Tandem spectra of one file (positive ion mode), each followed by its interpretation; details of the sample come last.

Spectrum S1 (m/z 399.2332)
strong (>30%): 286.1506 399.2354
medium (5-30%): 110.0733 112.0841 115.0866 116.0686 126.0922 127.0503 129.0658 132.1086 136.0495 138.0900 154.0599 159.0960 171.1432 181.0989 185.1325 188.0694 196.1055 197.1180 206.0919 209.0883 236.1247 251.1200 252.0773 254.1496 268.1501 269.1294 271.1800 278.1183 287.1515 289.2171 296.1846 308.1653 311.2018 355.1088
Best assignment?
By mass alone: 126.0922 C7H12NO+, 115.0866 C5H11N2O+. Formula: undetermined. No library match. Retention time: 114 s.

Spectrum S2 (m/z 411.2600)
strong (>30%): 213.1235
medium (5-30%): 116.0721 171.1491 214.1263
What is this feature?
Tentatively CC(C)C(N)C(=O)NC(C(=O)N1CCCC1C(=O)N1CCCC1C(=O)O)C(C)C or a related isomer (C20H34N4O5, [M+H]+). Class: Polypeptides. Retention time: 107 s.
Fragment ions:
- 116.0721 = C5H10NO2+
- 171.1491 = C9H19N2O+
- 213.1235 = C10H17N2O3+ (loss of C10H18N2O2)
Chance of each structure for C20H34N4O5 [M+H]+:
- CC(C)C(N)C(=O)NC(C(=O)N1CCCC1C(=O)N1CCCC1C(=O)O)C(C)C 0.66
- other 0.34

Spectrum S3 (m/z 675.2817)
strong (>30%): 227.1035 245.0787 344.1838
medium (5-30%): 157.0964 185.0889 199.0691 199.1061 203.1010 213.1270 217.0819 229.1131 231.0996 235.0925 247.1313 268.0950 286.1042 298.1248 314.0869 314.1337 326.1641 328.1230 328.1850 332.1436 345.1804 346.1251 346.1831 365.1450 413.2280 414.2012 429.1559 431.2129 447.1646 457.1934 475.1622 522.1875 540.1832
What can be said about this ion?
C27H43N6O14+; most likely C27H42N6O14 as [M+H]+. No structure assigned. This scan alone may not settle the call. Retention time: 110 s.
Fragment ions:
- 157.0964 = C7H13N2O2+
- 213.1270 = C15H17O+
- 229.1131 = C5H17N4O6+
- 286.1042 = C11H16N3O6+
- 314.1337 = C13H20N3O6+
- 429.1559 = C12H25N6O11+

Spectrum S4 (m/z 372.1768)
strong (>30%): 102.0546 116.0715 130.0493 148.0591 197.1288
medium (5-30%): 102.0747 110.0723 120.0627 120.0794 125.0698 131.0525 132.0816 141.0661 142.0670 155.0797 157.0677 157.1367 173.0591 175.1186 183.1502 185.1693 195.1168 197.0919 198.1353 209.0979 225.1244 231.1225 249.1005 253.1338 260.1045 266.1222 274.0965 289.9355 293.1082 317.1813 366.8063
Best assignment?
C16H26N3O7+; most likely C16H25N3O7 as [M+H]+. No structure assigned. This scan alone may not settle the call. Retention time: 131 s.
Fragment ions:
- 102.0546 = C4H8NO2+
- 110.0723 = C5H8N3+
- 116.0715 = C5H10NO2+
- 125.0698 = C6H9N2O+
- 130.0493 = C5H8NO3+
- 132.0816 = C9H10N+
- 141.0661 = C6H9N2O2+
- 173.0591 = C11H9O2+ (loss of C5H17N3O5)
- 183.1502 = C10H19N2O+ (loss of C6H7NO6)
- 195.1168 = C15H15+ (loss of CH11N3O7)
- 197.0919 = C9H13N2O3+ (loss of C7H13NO4)
- 197.1288 = C10H17N2O2+ (loss of C6H9NO5)
- 209.0979 = C15H13O+ (loss of CH13N3O6)
- 225.1244 = C11H17N2O3+ (loss of C5H9NO4)
- 231.1225 = C11H19O5+ (loss of C5H7N3O2)
- 266.1222 = C10H20NO7+ (loss of C6H6N2)
Chance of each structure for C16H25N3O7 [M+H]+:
- CC(C)CC(NC(=O)C1CCC(=O)N1)C(=O)NC(CCC(=O)O)C(=O)O (in silico) 0.10
- CCC(C)C(NC(=O)C1CCC(=O)N1)C(=O)NC(CCC(=O)O)C(=O)O (in silico) 0.03
- other 0.87

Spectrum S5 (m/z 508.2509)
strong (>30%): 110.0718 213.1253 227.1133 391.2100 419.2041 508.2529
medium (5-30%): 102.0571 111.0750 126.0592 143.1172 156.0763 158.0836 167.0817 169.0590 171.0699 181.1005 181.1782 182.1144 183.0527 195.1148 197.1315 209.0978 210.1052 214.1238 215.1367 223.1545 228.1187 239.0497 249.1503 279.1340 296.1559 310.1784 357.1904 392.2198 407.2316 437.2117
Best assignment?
Best ion formula, uncertain: C22H34N7O7+. Retention time: 127 s.
Fragment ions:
- 110.0718 = C5H8N3+
- 143.1172 = C7H15N2O+
- 156.0763 = C6H10N3O2+
- 167.0817 = C8H11N2O2+
- 181.1005 = C14H13+
- 197.1315 = C15H17+
- 213.1253 = C10H17N2O3+
- 214.1238 = C14H16NO+
- 249.1503 = C15H21O3+
- 296.1559 = C9H22N5O6+
- 391.2100 = C18H27N6O4+ (loss of C4H7NO3)
- 407.2316 = C20H31N4O5+ (loss of C2H3N3O2)
- 419.2041 = C19H27N6O5+ (loss of C3H7NO2)
- 437.2117 = C19H29N6O6+ (loss of C3H5NO)
- 508.2529 = C22H34N7O7+ precursor

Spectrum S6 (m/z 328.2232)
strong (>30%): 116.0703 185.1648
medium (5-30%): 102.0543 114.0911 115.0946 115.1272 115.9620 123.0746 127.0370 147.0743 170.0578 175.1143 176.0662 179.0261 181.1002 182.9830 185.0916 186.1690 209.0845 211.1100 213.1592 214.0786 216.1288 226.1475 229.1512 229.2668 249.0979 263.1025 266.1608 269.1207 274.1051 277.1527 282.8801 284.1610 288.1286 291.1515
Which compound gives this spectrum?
C16H30N3O4+; most likely C16H29N3O4 as [M+H]+. No structure assigned. Class: Carboxylic acids and derivatives. Retention time: 123 s.
Fragment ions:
- 102.0543 = C4H8NO2+
- 114.0911 = C6H12NO+
- 116.0703 = C5H10NO2+
- 176.0662 = C5H10N3O4+ (loss of C11H20)
- 181.1002 = C14H13+ (loss of C2H17N3O4)
- 185.0916 = C8H13N2O3+ (loss of C8H17NO)
- 185.1648 = C10H21N2O+ (loss of C6H9NO3)
- 213.1592 = C11H21N2O2+ (loss of C5H9NO2)
- 284.1610 = C13H22N3O4+ (loss of C3H8)
Chance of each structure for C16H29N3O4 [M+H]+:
- Leu-Val-Pro, CC(C)CC(N)C(=O)NC(C(=O)N1CCCC1C(=O)O)C(C)C 0.16
- Ile-Val-Pro, CCC(C)C(N)C(=O)NC(C(=O)N1CCCC1C(=O)O)C(C)C 0.15
- Val-Leu-Pro, CC(C)CC(NC(=O)C(N)C(C)C)C(=O)N1CCCC1C(=O)O 0.12
- Val-Ile-Pro, CCC(C)C(NC(=O)C(N)C(C)C)C(=O)N1CCCC1C(=O)O 0.10
- other 0.47

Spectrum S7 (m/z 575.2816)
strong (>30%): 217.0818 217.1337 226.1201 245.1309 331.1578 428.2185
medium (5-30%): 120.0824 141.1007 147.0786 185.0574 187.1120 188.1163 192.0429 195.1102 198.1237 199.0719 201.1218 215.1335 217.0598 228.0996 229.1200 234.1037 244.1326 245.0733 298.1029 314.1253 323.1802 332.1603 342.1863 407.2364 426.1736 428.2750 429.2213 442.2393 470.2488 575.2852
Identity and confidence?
[M+H]+ of C27H38N6O8; probably NC(=O)CCC(NC(=O)C1CCCN1C(=O)C1CCCN1C(=O)C(N)Cc1ccccc1)C(=O)NC(CO)C(=O)O or a near isomer. Class: Polypeptides. Retention time: 108 s.
Fragment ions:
- 187.1120 = C13H15O+
- 198.1237 = C9H16N3O2+
- 217.1337 = C13H17N2O+
- 234.1037 = C15H12N3+
- 244.1326 = C15H18NO2+
- 245.1309 = C19H17+
- 298.1029 = C12H16N3O6+
- 331.1578 = C8H23N6O8+
- 428.2185 = C23H30N3O5+ (loss of C4H9N3O3)
- 470.2488 = C22H36N3O8+ (loss of C5H3N3)
- 575.2852 = C27H39N6O8+ precursor
Chance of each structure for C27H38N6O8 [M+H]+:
- NC(=O)CCC(NC(=O)C1CCCN1C(=O)C1CCCN1C(=O)C(N)Cc1ccccc1)C(=O)NC(CO)C(=O)O 0.71
- other 0.29

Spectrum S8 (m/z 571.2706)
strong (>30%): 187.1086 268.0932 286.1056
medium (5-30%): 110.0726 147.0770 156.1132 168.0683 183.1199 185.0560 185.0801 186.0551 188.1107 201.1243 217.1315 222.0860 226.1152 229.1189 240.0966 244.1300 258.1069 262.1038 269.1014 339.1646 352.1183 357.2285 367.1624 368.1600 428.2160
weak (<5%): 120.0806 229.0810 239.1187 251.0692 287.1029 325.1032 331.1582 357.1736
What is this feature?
C24H39N6O10+; most likely C24H38N6O10 as [M+H]+. No structure assigned. This scan alone may not settle the call. Retention time: 109 s.
Fragment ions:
- 120.0806 = C8H10N+
- 147.0770 = C5H11N2O3+
- 156.1132 = C7H14N3O+
- 185.0801 = C9H13O4+
- 186.0551 = C11H8NO2+
- 187.1086 = C8H15N2O3+
- 201.1243 = C9H17N2O3+
- 226.1152 = C5H16N5O5+
- 229.0810 = C9H13N2O5+
- 239.1187 = C15H15N2O+
- 244.1300 = C10H18N3O4+
- 262.1038 = C9H16N3O6+
- 268.0932 = C11H14N3O5+
- 325.1032 = C14H17N2O7+
- 368.1600 = C15H22N5O6+

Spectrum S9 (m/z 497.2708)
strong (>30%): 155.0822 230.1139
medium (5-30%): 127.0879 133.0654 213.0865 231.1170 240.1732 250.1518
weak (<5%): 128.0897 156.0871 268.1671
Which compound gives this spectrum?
Tentatively CCC(C)C(NC(=O)C1CCCN1C(=O)CN)C(=O)N1CCCC1C(=O)NC(CC(N)=O)C(=O)O or a related isomer (C22H36N6O7, [M+H]+). Retention time: 130 s.
Fragment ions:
- 127.0879 = C6H11N2O+
- 133.0654 = C9H9O+
- 155.0822 = C7H11N2O2+
- 213.0865 = C9H13N2O4+
- 230.1139 = C9H16N3O4+
- 240.1732 = C17H22N+
- 250.1518 = C8H20N5O4+
Chance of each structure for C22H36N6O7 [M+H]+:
- CCC(C)C(NC(=O)C1CCCN1C(=O)CN)C(=O)N1CCCC1C(=O)NC(CC(N)=O)C(=O)O 0.30
- CC(C)CC(NC(=O)C1CCCN1C(=O)CN)C(=O)N1CCCC1C(=O)NC(CC(N)=O)C(=O)O (in silico) 0.10
- other 0.60

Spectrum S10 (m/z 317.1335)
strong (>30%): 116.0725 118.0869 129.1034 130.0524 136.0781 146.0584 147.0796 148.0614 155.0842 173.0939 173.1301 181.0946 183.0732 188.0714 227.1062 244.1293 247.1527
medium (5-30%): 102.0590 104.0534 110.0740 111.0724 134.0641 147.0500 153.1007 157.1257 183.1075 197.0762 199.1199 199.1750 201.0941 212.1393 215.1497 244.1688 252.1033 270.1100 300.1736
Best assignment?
Best ion formula, uncertain: C13H21N2O7+. This scan alone may not settle the call. Retention time: 104 s.

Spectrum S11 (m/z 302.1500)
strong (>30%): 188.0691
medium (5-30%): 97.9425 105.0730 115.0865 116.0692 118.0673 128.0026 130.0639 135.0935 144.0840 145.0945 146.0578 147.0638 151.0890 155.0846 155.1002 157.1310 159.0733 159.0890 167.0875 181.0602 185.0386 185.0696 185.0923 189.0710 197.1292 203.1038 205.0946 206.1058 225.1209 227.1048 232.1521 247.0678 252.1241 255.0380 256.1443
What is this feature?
C16H20N3O3+; most likely C16H19N3O3 as [M+H]+. No structure assigned. Retention time: 120 s.

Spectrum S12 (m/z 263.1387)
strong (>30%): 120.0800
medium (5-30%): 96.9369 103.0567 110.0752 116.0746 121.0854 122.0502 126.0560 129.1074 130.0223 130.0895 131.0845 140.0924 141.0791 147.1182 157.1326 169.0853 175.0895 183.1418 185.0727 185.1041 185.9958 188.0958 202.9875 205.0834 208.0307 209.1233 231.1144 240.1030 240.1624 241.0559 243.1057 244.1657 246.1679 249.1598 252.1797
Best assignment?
C14H19N2O3+; most likely C14H18N2O3 as [M+H]+. No structure assigned. Retention time: 127 s.

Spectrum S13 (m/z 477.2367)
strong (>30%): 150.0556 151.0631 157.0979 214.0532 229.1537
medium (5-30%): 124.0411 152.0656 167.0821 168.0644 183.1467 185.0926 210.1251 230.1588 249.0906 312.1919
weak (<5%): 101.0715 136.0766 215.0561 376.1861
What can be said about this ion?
C20H37N4O7S+; most likely C20H36N4O7S as [M+H]+. No structure assigned. Class: Polypeptides. Retention time: 109 s.
Fragment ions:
- 150.0556 = C8H8NO2+
- 157.0979 = C7H13N2O2+
- 167.0821 = C8H11N2O2+
- 185.0926 = C8H13N2O3+
- 214.0532 = C9H12NO3S+
- 229.1537 = C11H21N2O3+
- 312.1919 = C15H26N3O4+ (loss of C5H11NO3S)
Chance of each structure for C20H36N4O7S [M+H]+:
- CCC(C)C(NC(=O)C1CCCN1C(=O)C(CCS(C)=O)NC(=O)C(N)C(C)O)C(=O)O (in silico) 0.08
- CC(C)CC(NC(=O)C1CCCN1C(=O)C(CCS(C)=O)NC(=O)C(N)C(C)O)C(=O)O (in silico) 0.03
- other 0.89

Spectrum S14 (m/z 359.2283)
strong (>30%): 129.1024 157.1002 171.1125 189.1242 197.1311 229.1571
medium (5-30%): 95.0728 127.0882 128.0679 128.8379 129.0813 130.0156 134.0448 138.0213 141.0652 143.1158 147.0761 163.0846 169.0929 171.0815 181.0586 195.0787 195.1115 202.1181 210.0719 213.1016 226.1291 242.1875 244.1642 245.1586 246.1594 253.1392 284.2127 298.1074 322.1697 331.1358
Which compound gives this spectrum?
Best ion formula, uncertain: C16H31N4O5+. The call may need more than this one scan. Retention time: 111 s.
Fragment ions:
- 129.1024 = C6H13N2O+
- 134.0448 = C4H8NO4+
- 141.0652 = C6H9N2O2+
- 147.0761 = C5H11N2O3+
- 157.1002 = C12H13+
- 171.0815 = C12H11O+ (loss of C4H20N4O4)
- 171.1125 = C8H15N2O2+ (loss of C8H16N2O3)
- 189.1242 = C8H17N2O3+ (loss of C8H14N2O2)
- 195.1115 = C10H15N2O2+ (loss of C6H16N2O3)
- 202.1181 = C8H16N3O3+ (loss of C8H15NO2)
- 213.1016 = C13H13N2O+ (loss of C3H18N2O4)
- 242.1875 = C12H24N3O2+ (loss of C4H7NO3)
- 244.1642 = C11H22N3O3+ (loss of C5H9NO2)
- 246.1594 = C14H20N3O+ (loss of C2H11NO4)

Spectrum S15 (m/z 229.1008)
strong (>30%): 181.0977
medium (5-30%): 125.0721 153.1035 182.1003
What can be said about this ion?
Tentatively cyclo(methionylpropyl), CSCCC1NC(=O)C2CCCN2C1=O or a related isomer (C10H16N2O2S, [M+H]+). Retention time: 139 s.
Fragment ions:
- 125.0721 = C6H9N2O+ (loss of C4H8OS)
- 153.1035 = C8H13N2O+ (loss of C2H4OS)
- 181.0977 = C9H13N2O2+ (loss of CH4S)
Chance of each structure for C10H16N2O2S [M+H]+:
- cyclo(methionylpropyl), CSCCC1NC(=O)C2CCCN2C1=O 0.59
- other 0.41

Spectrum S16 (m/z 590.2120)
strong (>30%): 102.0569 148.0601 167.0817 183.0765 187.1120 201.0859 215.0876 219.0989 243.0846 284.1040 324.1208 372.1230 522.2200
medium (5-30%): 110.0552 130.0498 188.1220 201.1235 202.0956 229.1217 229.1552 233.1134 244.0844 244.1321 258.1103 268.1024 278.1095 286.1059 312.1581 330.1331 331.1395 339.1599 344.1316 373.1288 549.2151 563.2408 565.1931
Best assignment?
C23H36N5O11S+; most likely C23H35N5O11S as [M+H]+. No structure assigned. Class: Polypeptides. This scan alone may not settle the call. Retention time: 115 s.
Fragment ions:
- 130.0498 = C5H8NO3+
- 148.0601 = C5H10NO4+
- 167.0817 = C8H11N2O2+
- 183.0765 = C8H11N2O3+
- 187.1120 = C13H15O+
- 188.1220 = C8H18N3S+
- 201.1235 = C9H17N2O3+
- 219.0989 = C8H15N2O5+
- 229.1217 = C15H17O2+
- 229.1552 = C11H21N2O3+
- 233.1134 = C9H17N2O5+
Chance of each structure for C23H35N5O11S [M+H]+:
- CSCCC(NC(=O)C1CCC(=O)N1)C(=O)NC(CCC(=O)O)C(=O)NC(C)C(=O)NC(CCC(=O)O)C(=O)O (in silico) 0.19
- other 0.81

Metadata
Source: Vibrio coralliilyticus
Mass spectrometer: maXis
Setting: 20 °C
Treatment: monoculture
Method: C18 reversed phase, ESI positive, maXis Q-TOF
Material: bacterial culture
Project: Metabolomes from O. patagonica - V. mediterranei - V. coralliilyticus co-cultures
Tags: Coral, vibrio, Coral bleaching
